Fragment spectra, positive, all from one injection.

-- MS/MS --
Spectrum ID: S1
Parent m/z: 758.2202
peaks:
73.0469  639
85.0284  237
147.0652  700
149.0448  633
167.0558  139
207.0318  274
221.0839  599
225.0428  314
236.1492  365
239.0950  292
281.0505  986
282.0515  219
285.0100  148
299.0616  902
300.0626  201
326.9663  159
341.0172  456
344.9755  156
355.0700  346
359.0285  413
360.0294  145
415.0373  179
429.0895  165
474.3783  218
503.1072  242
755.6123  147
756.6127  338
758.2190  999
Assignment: By mass alone: 149.0448 C5H9O5+, 85.0284 C4H5O2+. Observed at 22.5 min.

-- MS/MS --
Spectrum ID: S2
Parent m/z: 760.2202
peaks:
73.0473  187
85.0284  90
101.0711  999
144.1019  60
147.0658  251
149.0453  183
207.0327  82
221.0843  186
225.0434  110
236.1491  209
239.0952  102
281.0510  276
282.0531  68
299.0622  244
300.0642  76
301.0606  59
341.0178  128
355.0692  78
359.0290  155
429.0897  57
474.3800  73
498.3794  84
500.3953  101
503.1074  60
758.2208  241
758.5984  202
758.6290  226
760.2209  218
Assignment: By mass alone: 144.1019 C7H14NO2+, 101.0711 C4H9N2O+, 85.0284 C4H5O2+. Observed at 22.7 min.

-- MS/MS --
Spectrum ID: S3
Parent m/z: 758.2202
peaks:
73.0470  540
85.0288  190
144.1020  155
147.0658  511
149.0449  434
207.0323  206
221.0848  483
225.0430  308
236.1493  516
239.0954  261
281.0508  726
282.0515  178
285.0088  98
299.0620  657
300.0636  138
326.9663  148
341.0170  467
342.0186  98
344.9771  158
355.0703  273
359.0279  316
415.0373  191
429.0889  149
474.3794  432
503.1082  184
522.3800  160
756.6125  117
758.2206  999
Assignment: By mass alone: 149.0449 C5H9O5+, 144.1020 C7H14NO2+, 85.0288 C4H5O2+. Observed at 22.9 min.

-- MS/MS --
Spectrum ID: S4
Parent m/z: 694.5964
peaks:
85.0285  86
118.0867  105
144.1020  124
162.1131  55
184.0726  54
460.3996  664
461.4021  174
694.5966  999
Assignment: Candidate ion formulas, none certain: C42H80NO6+, score 0.85. Assuming C42H80NO6+: fragments: 460.3996 C26H54NO5+, 162.1131 C7H16NO3+, 85.0285 C4H5O2+. Observed at 23.7 min.

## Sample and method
Sample origin: Orbicella faveolata
MS platform: impact II
Preparation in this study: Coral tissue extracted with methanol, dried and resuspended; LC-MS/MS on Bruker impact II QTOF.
This injection: material: coral tissue extract; health: healthy (SCTLD absent); treatment: amoxicillin; time: Winter; setting: ECA
Data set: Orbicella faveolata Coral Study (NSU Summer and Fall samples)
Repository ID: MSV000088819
